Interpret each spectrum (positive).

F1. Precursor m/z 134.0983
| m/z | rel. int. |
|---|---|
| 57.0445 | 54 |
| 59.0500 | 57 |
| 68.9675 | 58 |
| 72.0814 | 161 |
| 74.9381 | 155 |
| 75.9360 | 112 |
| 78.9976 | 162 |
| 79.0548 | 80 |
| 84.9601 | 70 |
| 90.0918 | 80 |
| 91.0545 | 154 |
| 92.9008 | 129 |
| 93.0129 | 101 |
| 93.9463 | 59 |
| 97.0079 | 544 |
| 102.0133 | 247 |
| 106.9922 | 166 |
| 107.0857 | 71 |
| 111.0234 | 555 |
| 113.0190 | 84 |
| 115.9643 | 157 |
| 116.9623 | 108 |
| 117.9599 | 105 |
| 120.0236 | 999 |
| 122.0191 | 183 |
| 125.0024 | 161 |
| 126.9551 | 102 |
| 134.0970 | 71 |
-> No formula scored well. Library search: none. Eluted at 0.3 min.

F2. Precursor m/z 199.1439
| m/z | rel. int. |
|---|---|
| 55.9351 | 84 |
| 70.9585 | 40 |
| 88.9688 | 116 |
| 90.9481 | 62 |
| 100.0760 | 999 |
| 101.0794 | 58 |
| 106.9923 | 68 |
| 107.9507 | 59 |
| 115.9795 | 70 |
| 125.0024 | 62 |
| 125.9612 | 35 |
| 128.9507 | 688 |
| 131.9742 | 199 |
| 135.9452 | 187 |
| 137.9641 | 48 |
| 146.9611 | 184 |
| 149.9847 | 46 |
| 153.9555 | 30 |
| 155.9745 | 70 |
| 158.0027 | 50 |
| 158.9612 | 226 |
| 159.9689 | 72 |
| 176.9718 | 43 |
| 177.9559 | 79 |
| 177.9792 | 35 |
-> Composition C10H19N2O2+; not identified further. Some main peaks are unassigned, so the spectrum may be mixed. Eluted at 0.6 min.

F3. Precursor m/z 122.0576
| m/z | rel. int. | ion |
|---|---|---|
| 53.9398 | 31 |  |
| 56.9655 | 217 |  |
| 65.0316 | 34 |  |
| 70.0132 | 218 |  |
| 72.9620 | 32 |  |
| 77.8734 | 32 |  |
| 79.0184 | 999 | C5H3O+ |
| 79.0547 | 138 | C6H7+ |
| 80.0349 | 61 |  |
| 81.0702 | 52 |  |
| 82.0143 | 62 |  |
| 88.0235 | 381 |  |
| 95.0495 | 121 | C6H7O+ |
| 96.0447 | 71 | C5H6NO+ |
| 97.0079 | 83 |  |
| 100.0246 | 339 |  |
| 116.9662 | 50 |  |
| 122.0603 | 58 | C7H8NO+ precursor |
-> Ion formula probably C7H8NO+. Estimated probability 0.88. Eluted at 0.6 min.

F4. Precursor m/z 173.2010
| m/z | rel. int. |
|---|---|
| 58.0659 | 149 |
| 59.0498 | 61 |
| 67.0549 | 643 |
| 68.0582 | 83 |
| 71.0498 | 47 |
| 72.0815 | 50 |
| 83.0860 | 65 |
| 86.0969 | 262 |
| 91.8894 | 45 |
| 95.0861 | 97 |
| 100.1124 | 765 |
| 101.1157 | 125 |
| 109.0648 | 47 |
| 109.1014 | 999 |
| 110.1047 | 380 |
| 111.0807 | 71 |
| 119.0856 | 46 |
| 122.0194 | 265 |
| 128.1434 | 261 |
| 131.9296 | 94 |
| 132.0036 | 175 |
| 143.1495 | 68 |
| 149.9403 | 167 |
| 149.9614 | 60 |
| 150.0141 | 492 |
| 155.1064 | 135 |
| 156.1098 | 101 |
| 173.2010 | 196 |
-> Ion formula probably C10H25N2+. This spectrum alone may not be enough to confirm it. Some main peaks are unassigned, so the spectrum may be mixed. Eluted at 3.0 min.

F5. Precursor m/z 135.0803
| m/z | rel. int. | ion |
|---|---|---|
| 71.0297 | 105 |  |
| 72.0814 | 50 |  |
| 79.0548 | 52 | C6H7+ |
| 81.0704 | 35 |  |
| 91.0547 | 116 | C7H7+ |
| 105.0700 | 78 | C8H9+ |
| 107.0857 | 999 | C8H11+ |
| 108.0891 | 103 |  |
| 109.0650 | 66 | C7H9O+ |
| 135.0804 | 89 | C9H11O+ precursor |
-> Likely formula C9H10O ([M+H]+, ion C9H11O+). Likely class: Benzene and substituted derivatives. Estimated probability 0.87. Eluted at 4.2 min.
Possible structures for C9H10O [M+H]+ (probability): 3,4-Dimethylbenzaldehyde, Cc1ccc(C=O)cc1C 15%; 2,4-Dimethylbenzaldehyde, Cc1ccc(C=O)c(C)c1 7%; 3,5-Dimethylbenzaldehyde, Cc1cc(C)cc(C=O)c1 4%; other 74%

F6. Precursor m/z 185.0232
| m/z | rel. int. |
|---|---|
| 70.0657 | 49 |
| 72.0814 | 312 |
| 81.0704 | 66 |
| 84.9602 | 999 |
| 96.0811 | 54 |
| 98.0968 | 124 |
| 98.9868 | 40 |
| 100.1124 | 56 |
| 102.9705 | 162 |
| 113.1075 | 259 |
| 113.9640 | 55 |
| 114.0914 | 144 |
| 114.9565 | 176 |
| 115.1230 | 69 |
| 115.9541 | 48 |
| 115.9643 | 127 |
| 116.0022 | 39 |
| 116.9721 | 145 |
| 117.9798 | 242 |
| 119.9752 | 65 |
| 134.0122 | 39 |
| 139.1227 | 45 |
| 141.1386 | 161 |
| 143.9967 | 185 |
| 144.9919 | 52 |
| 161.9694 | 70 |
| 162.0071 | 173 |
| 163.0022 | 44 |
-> No formula scored well. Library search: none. Eluted at 4.2 min.

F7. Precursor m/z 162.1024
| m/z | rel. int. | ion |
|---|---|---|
| 73.0542 | 40 |  |
| 82.0143 | 42 |  |
| 105.0337 | 91 |  |
| 113.9640 | 57 |  |
| 118.0344 | 44 |  |
| 120.0557 | 53 | C6H6N3+ |
| 121.0397 | 48 |  |
| 122.0712 | 84 | C6H8N3+ |
| 134.0712 | 92 | C7H8N3+ |
| 135.0556 | 51 |  |
| 135.0915 | 119 | C8H11N2+ |
| 136.0869 | 79 | C7H10N3+ |
| 148.0992 | 43 |  |
| 162.1023 | 999 | C9H12N3+ precursor |
-> Likely formula C9H11N3 ([M+H]+, ion C9H12N3+). Estimated probability 0.83. Eluted at 5.9 min.
Possible structures for C9H11N3 [M+H]+ (probability): Nc1ncnc2c1C1CCCC21 11%; 2-methyl-4,5,6,7-tetrahydroindazole-7-carbonitrile, Cn1cc2c(n1)C(C#N)CCC2 5%; N-(5-ethenyl-6-methylpyrimidin-4-yl)ethanimine, C=Cc1c(C)ncnc1N=CC 4%; other 80%

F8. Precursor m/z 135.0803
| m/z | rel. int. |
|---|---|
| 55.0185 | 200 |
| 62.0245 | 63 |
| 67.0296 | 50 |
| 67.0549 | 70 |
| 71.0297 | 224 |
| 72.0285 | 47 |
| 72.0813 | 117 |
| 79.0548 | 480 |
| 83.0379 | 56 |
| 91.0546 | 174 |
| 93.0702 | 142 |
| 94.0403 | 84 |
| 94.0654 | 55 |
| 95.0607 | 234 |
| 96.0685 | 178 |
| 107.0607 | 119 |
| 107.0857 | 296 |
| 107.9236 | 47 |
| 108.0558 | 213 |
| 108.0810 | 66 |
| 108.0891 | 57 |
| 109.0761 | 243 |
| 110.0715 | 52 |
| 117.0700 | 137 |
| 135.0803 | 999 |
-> Composition C9H11O+; not identified further. Eluted at 5.9 min.

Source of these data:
MS platform: Q Exactive
Study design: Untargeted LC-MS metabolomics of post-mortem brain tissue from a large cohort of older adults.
Sample metadata: run type: blank
Data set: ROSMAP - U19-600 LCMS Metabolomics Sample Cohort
Keywords: brain
Repository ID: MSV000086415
